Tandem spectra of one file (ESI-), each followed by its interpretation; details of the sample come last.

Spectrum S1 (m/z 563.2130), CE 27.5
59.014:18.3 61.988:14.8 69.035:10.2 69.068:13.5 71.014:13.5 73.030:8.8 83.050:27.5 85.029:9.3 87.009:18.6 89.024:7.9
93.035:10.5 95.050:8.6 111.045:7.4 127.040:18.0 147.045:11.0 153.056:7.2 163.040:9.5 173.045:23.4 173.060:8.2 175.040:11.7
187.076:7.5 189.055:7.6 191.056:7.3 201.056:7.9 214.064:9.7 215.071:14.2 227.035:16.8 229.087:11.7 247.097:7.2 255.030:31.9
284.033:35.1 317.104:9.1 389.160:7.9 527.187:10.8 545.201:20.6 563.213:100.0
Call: Tentative composition C28H35O12-. Confidence 0.80.
Annotated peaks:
  m/z 59.014 C2H3O2-
  m/z 69.035 C4H5O-
  m/z 71.014 C3H3O2-
  m/z 73.030 C3H5O2-
  m/z 83.050 C5H7O-
  m/z 85.029 C4H5O2-
  m/z 87.009 C3H3O3-
  m/z 89.024 C3H5O3-
  m/z 93.035 C6H5O-
  m/z 95.050 C6H7O-
  m/z 111.045 C6H7O2-
  m/z 127.040 C6H7O3-
  m/z 147.045 C9H7O2-
  m/z 153.056 C8H9O3-
  m/z 163.040 C9H7O3-
  m/z 173.045 C7H9O5-
  m/z 173.060 C11H9O2-
  m/z 175.040 C10H7O3-
  m/z 187.076 C12H11O2-
  m/z 189.055 C11H9O3-
  m/z 191.056 C7H11O6-
  m/z 201.056 C12H9O3-
  m/z 214.064 C13H10O3-•
  m/z 215.071 C13H11O3-
  m/z 227.035 C13H7O4-
  m/z 229.087 C14H13O3-
  m/z 247.097 C14H15O4-
  m/z 284.033 C15H8O6-•
  m/z 317.104 C17H17O6-
  m/z 563.213 precursor

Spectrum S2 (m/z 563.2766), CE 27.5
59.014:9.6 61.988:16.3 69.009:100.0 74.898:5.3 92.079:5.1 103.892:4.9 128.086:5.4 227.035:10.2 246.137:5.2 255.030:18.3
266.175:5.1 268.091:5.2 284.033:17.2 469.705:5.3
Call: Fragments with one fitting formula: 69.009 C2HN2O-, 59.014 C2H3O2-. No confident formula. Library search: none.

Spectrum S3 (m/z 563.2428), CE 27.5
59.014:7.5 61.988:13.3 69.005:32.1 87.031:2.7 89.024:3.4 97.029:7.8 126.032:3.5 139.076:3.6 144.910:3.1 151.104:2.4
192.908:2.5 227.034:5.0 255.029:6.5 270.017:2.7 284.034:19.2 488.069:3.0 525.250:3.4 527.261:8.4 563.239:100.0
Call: Fragments with one fitting formula: 97.029 C5H5O2-, 89.024 C3H5O3-, 59.014 C2H3O2-. No confident formula. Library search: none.

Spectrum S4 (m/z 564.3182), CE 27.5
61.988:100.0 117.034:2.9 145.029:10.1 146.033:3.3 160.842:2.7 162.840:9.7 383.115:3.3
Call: Tentative formulas, best first: C30H46NO9-, score 0.78. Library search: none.

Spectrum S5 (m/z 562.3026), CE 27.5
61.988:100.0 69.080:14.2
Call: Tentative formulas, best first: C30H44NO9-, score 0.62. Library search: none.

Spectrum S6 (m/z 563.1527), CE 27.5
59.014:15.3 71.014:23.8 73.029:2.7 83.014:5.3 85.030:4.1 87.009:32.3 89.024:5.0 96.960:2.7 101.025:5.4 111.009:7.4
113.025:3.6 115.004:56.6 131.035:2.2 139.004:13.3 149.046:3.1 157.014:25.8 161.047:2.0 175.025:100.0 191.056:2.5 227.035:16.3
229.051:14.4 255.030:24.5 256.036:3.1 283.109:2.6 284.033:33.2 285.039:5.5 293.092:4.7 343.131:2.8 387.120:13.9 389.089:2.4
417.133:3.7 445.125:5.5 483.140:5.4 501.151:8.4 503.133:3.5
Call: Precursor loses C6H8O6 to 387.120. Fragments with one fitting formula: 157.014 C6H5O5-, 115.004 C4H3O4-, 111.009 C5H3O3-, 101.025 C4H5O3-, 87.009 C3H3O3-, 83.014 C4H3O2-, 71.014 C3H3O2-, 59.014 C2H3O2-. Tentative formulas, best first: C25H27N2O13-, score 0.37. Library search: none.

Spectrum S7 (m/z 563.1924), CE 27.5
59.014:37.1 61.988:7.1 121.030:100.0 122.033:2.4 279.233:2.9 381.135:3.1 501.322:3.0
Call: Ion C31H31O10-, likely [M-H]- of C31H32O10; structure open. Confidence 0.81.
Annotated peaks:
  m/z 59.014 C2H3O2-
  m/z 121.030 C7H5O2-
Possible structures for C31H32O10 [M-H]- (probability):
  kadsuphilol B, COc1cc2c(c(O)c1OC)-c1c(cc3c(c1OC)OCO3)C(OC(=O)c1ccccc1)C(C)C(C)C2OC(C)=O, p=0.12
  something else, p=0.88

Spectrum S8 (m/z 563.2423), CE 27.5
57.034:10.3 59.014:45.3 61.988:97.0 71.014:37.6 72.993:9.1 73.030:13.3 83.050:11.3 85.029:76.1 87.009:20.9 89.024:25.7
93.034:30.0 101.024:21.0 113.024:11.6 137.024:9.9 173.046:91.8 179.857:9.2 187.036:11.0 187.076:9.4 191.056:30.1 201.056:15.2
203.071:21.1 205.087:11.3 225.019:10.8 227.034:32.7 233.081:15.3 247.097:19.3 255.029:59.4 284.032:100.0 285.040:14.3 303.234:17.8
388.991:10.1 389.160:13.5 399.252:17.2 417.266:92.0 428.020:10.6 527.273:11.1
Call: Fragments with one fitting formula: 173.046 C7H9O5-, 113.024 C5H5O3-, 101.024 C4H5O3-, 93.034 C6H5O-, 89.024 C3H5O3-, 87.009 C3H3O3-, 85.029 C4H5O2-, 83.050 C5H7O-, 73.030 C3H5O2-, 72.993 C2HO3-, 71.014 C3H3O2-, 59.014 C2H3O2-, 57.034 C3H5O-. Possible markers: 93.034 (phenolate), 89.024 (lactate). No confident formula. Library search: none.

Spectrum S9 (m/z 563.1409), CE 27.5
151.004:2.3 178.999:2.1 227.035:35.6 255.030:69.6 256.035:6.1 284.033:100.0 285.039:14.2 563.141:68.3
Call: [M-H]- of C26H28O14; a weak lead is CC1OC(OC2C(Oc3c(-c4ccc(O)cc4)oc4cc(O)cc(O)c4c3=O)OCC(O)C2O)C(O)C(O)C1O or something close to it. Confidence 0.53.
Annotated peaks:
  m/z 227.035 C13H7O4-
  m/z 284.033 C15H8O6-•
  m/z 563.141 precursor
Possible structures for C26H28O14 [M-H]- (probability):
  Artabotryside B, CC1OC(OC2C(Oc3c(-c4ccc(O)cc4)oc4cc(O)cc(O)c4c3=O)OC(CO)C2O)C(O)C(O)C1O, p=0.30
  CC1OC(OC2C(Oc3c(-c4ccc(O)cc4)oc4cc(O)cc(O)c4c3=O)OCC(O)C2O)C(O)C(O)C1O, p=0.08
  something else, p=0.62

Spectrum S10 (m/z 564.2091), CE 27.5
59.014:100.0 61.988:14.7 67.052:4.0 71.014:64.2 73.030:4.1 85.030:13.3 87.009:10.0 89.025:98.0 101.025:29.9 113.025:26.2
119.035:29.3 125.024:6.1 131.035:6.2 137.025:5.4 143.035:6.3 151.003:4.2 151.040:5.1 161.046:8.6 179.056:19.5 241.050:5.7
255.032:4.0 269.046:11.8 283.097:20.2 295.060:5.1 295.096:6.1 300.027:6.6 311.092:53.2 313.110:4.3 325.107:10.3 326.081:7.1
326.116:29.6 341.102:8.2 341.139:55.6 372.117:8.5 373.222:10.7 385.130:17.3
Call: Tentative composition C27H34NO12-. Confidence 0.63.
Annotated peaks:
  m/z 59.014 C2H3O2-
  m/z 71.014 C3H3O2-
  m/z 73.030 C3H5O2-
  m/z 85.030 C4H5O2-
  m/z 87.009 C3H3O3-
  m/z 89.025 C3H5O3-
  m/z 101.025 C4H5O3-
  m/z 113.025 C5H5O3-
  m/z 119.035 C4H7O4-
  m/z 125.024 C6H5O3-
  m/z 131.035 C5H7O4-
  m/z 137.025 C7H5O3-
  m/z 143.035 C6H7O4-
  m/z 151.040 C8H7O3-
  m/z 161.046 C6H9O5-
  m/z 179.056 C6H11O6-
  m/z 241.050 C14H9O4-
  m/z 269.046 C15H9O5-
  m/z 311.092 C18H15O5-
  m/z 326.116 C19H18O5-•
  m/z 385.130 C21H21O7-

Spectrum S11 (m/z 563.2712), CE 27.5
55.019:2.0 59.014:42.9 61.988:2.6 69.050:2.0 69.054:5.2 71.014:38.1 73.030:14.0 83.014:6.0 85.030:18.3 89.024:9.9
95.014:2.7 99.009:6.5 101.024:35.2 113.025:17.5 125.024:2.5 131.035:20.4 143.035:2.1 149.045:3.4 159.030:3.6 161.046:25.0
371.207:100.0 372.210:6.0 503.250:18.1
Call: [M+CH3COO]- of C24H40O11; a weak lead is CC1=C(CCC(C)OC2OC(COC3OCC(O)C(O)C3O)C(O)C(O)C2O)C(C)(C)CC(=O)C1 or something close to it. Confidence 0.55.
Annotated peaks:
  m/z 59.014 C2H3O2-
  m/z 71.014 C3H3O2-
  m/z 73.030 C3H5O2-
  m/z 83.014 C4H3O2-
  m/z 85.030 C4H5O2-
  m/z 89.024 C3H5O3-
  m/z 99.009 C4H3O3-
  m/z 101.024 C4H5O3-
  m/z 113.025 C5H5O3-
  m/z 131.035 C5H7O4-
  m/z 161.046 C6H9O5-
  m/z 371.207 C19H31O7-
  m/z 503.250 C24H39O11-
Possible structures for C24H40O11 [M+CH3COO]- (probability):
  CC1=C(CCC(C)OC2OC(COC3OCC(O)C(O)C3O)C(O)C(O)C2O)C(C)(C)CC(=O)C1, p=0.11
  something else, p=0.89

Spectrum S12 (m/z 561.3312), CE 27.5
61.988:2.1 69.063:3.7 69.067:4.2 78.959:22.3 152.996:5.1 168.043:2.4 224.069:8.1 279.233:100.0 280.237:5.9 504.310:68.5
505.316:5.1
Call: Tentative composition C27H50N2O8P-. Confidence 0.50.
Annotated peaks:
  m/z 78.959 O3P-
  m/z 152.996 C3H6O5P-
  m/z 224.069 C7H15NO5P-
  m/z 279.233 C18H31O2-
  m/z 504.310 C25H47NO7P-
Possible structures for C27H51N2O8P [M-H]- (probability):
  CCCCCC=CCC=CCCCCCCCC(=O)OCC(COP(=O)(O)OCCN(C)C)OC(=O)NC (in silico), p=0.13
  something else, p=0.87

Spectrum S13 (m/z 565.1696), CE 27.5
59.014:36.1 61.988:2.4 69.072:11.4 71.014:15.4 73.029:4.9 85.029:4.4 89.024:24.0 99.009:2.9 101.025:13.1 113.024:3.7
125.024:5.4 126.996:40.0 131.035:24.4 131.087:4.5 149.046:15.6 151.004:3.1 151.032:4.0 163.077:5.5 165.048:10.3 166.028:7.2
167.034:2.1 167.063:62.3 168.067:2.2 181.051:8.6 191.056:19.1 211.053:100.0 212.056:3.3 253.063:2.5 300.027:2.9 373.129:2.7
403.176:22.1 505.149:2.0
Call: Tentative composition C24H34ClO13-. Confidence 0.65.
Annotated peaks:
  m/z 59.014 C2H3O2-
  m/z 69.072 C5H9-
  m/z 71.014 C3H3O2-
  m/z 73.029 C3H5O2-
  m/z 85.029 C4H5O2-
  m/z 89.024 C3H5O3-
  m/z 101.025 C4H5O3-
  m/z 125.024 C6H5O3-
  m/z 126.996 C6H4ClO-
  m/z 131.035 C5H7O4-
  m/z 131.087 C10H11-
  m/z 149.046 C5H9O5-
  m/z 151.032 C9H8Cl-
  m/z 163.077 C10H11O2-
  m/z 165.048 C10H10Cl-
  m/z 167.063 C10H12Cl-
  m/z 181.051 C9H9O4-
  m/z 191.056 C7H11O6-
  m/z 211.053 C11H12ClO2-

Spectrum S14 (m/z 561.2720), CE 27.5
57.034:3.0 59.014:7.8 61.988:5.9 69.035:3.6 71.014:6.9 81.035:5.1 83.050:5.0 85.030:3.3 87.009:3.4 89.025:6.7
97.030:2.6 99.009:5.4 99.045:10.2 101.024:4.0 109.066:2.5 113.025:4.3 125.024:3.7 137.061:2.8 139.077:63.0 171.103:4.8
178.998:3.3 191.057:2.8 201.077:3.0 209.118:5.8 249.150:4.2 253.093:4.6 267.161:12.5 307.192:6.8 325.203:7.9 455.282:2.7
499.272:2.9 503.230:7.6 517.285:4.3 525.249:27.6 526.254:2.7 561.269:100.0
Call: Fragments with one fitting formula: 171.103 C9H15O3-, 139.077 C8H11O2-, 125.024 C6H5O3-, 113.025 C5H5O3-, 101.024 C4H5O3-, 99.045 C5H7O2-, 99.009 C4H3O3-, 89.025 C3H5O3-, 87.009 C3H3O3-, 85.030 C4H5O2-, 83.050 C5H7O-, 81.035 C5H5O-, 71.014 C3H3O2-, 69.035 C4H5O-, 59.014 C2H3O2-. Tentative formulas, best first: C30H41O10-, score 0.40. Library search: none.

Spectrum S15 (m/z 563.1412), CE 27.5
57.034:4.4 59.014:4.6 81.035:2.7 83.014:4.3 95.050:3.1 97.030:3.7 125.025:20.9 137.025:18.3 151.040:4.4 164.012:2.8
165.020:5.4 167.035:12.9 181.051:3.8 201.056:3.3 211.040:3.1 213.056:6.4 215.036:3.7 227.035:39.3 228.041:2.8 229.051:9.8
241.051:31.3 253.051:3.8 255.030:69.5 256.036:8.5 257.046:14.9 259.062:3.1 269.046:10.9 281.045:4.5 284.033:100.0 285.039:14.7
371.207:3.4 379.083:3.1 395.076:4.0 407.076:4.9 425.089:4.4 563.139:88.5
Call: [M-H]- of C26H28O14; a weak lead is CC1OC(OC2C(Oc3c(-c4ccc(O)cc4)oc4cc(O)cc(O)c4c3=O)OCC(O)C2O)C(O)C(O)C1O or something close to it. Likely class: Flavonoids. Confidence 0.52.
Annotated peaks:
  m/z 57.034 C3H5O-
  m/z 59.014 C2H3O2-
  m/z 83.014 C4H3O2-
  m/z 125.025 C6H5O3-
  m/z 137.025 C7H5O3-
  m/z 151.040 C8H7O3-
  m/z 165.020 C8H5O4-
  m/z 167.035 C8H7O4-
  m/z 213.056 C13H9O3-
  m/z 227.035 C13H7O4-
  m/z 229.051 C13H9O4-
  m/z 241.051 C14H9O4-
  m/z 257.046 C14H9O5-
  m/z 269.046 C15H9O5-
  m/z 281.045 C16H9O5-
  m/z 284.033 C15H8O6-•
  m/z 425.089 C22H17O9-
  m/z 563.139 precursor
Possible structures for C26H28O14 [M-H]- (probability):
  Artabotryside B, CC1OC(OC2C(Oc3c(-c4ccc(O)cc4)oc4cc(O)cc(O)c4c3=O)OC(CO)C2O)C(O)C(O)C1O, p=0.30
  CC1OC(OC2C(Oc3c(-c4ccc(O)cc4)oc4cc(O)cc(O)c4c3=O)OCC(O)C2O)C(O)C(O)C1O, p=0.08
  something else, p=0.62

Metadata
Source given for the study: Schisandra chinensis
MS platform: Q Exactive
Title: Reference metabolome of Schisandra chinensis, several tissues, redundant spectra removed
